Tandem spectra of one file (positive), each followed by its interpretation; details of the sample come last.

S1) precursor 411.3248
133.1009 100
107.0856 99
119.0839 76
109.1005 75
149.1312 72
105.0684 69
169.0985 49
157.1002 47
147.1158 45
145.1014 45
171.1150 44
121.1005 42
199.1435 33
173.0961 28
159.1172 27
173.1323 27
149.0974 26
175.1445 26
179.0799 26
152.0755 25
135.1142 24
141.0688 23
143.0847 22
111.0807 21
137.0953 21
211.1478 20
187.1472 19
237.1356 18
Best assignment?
Best ion formula, uncertain: C28H43O2+. Confidence 0.57. Retention time: 13.6 min.
Peak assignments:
m/z 105.0684 C8H9+
m/z 107.0856 C8H11+
m/z 109.1005 C8H13+
m/z 111.0807 C7H11O+
m/z 119.0839 C9H11+
m/z 137.0953 C9H13O+
m/z 141.0688 C11H9+
m/z 143.0847 C11H11+
m/z 145.1014 C11H13+
m/z 147.1158 C11H15+
m/z 149.1312 C11H17+
m/z 157.1002 C12H13+
m/z 159.1172 C12H15+
m/z 171.1150 C13H15+
m/z 173.0961 C12H13O+
m/z 173.1323 C13H17+
m/z 187.1472 C14H19+
m/z 211.1478 C16H19+

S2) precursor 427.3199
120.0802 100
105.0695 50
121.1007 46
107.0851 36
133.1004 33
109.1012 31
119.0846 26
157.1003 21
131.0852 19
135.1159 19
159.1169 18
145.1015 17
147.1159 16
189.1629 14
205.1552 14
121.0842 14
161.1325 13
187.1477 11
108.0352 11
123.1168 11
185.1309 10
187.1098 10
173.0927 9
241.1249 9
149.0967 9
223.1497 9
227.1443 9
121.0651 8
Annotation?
Low-mass fragments fit 161.1325 C12H17+, 159.1169 C12H15+, 149.0967 C10H13O+, 145.1015 C11H13+, 131.0852 C10H11+, 123.1168 C9H15+, 120.0802 C8H10N+, 109.1012 C8H13+, 107.0851 C8H11+, 105.0695 C8H9+. Formula candidates: C23H43N2O5+ (97% of fragment height). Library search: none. Retention time: 13.7 min.

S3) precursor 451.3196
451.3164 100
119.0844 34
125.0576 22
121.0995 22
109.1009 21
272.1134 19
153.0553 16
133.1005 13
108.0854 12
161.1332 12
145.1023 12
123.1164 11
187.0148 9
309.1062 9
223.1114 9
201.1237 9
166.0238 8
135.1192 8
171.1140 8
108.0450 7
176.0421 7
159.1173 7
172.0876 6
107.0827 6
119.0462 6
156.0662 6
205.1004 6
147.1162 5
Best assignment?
Best ion formula, uncertain: C28H44NaO3+. This ion alone may not settle the call. Confidence 0.78. Retention time: 13.7 min.
Peak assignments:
m/z 109.1009 C8H13+
m/z 119.0462 C6H8NaO+
m/z 119.0844 C9H11+
m/z 123.1164 C9H15+
m/z 125.0576 C5H10NaO2+
m/z 147.1162 C11H15+
m/z 153.0553 C8H9O3+
m/z 159.1173 C12H15+
m/z 161.1332 C12H17+
m/z 201.1237 C12H18NaO+
m/z 205.1004 C16H13+
m/z 223.1114 C16H15O+
m/z 451.3164 precursor

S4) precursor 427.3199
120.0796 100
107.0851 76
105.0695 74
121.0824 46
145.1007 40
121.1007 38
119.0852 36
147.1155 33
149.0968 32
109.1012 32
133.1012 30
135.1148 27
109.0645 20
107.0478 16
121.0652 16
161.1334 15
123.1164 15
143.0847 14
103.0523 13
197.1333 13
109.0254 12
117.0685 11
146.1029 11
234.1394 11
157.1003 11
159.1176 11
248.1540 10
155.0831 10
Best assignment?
Low-mass fragments fit 145.1007 C11H13+, 123.1164 C9H15+, 121.0652 C8H9O+, 119.0852 C9H11+, 109.1012 C8H13+, 107.0851 C8H11+, 105.0695 C8H9+. Formula: undetermined. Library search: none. Retention time: 13.7 min.

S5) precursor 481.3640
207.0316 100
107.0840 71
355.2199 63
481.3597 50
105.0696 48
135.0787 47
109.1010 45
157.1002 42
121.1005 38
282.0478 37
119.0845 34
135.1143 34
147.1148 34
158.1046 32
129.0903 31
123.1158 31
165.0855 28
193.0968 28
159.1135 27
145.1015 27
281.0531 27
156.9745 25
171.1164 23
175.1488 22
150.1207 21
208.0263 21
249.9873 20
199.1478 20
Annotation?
Low-mass fragments fit 171.1164 C13H15+, 145.1015 C11H13+, 109.1010 C8H13+, 105.0696 C8H9+. Formula: undetermined. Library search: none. Retention time: 13.7 min.

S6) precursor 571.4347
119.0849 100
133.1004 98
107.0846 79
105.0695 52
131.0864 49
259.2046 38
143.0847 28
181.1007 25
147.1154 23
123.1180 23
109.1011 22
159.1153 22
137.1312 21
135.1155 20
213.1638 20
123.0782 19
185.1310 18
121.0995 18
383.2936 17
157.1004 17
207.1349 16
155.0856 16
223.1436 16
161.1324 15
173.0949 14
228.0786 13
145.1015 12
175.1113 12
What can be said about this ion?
Low-mass fragments fit 161.1324 C12H17+, 155.0856 C12H11+, 145.1015 C11H13+, 119.0849 C9H11+, 109.1011 C8H13+, 105.0695 C8H9+. Formula candidates: C36H59O5+ (92% of fragment height). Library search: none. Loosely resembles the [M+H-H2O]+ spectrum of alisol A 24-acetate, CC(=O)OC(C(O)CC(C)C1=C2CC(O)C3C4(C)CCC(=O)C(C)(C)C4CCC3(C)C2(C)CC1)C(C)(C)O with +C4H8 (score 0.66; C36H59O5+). Retention time: 13.7 min.

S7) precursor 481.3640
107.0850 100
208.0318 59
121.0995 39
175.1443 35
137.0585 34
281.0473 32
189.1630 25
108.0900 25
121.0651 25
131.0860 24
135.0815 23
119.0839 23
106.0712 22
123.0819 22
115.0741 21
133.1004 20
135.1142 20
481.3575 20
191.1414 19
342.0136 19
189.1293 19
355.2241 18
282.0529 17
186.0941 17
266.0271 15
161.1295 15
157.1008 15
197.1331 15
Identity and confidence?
Low-mass fragments fit 157.1008 C12H13+, 131.0860 C10H11+, 107.0850 C8H11+. Formula candidates: C30H50NaO3+ (73% of fragment height). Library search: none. Retention time: 13.7 min.

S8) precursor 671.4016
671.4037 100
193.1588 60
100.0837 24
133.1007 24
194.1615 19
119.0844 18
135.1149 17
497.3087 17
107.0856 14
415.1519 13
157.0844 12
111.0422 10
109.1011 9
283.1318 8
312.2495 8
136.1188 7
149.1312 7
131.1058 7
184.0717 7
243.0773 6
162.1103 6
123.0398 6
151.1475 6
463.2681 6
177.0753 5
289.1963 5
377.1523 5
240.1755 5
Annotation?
Low-mass fragments fit 151.1475 C11H19+, 109.1011 C8H13+, 107.0856 C8H11+. Formula: undetermined. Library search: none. Retention time: 13.7 min.

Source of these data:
Source: Oldenlandia diffusa
MS platform: 6545 Q-TOF LC/MS
Study design: Herbal medicine extract of Oldenlandia diffusa (BHSSC) was prepared with 50% ethanol and profiled by LC-Q-TOF in positive ion mode. Five replicate data-dependent acquisition runs are provided with no comparison groups.
Preparation in this study: 50% ethanol extract; LC-Q-TOF (Agilent 6545), positive ion mode, data-dependent acquisition.
Material: herbal medicine (traditional Chinese medicine) extract
Extract: 50% ethanol
Study: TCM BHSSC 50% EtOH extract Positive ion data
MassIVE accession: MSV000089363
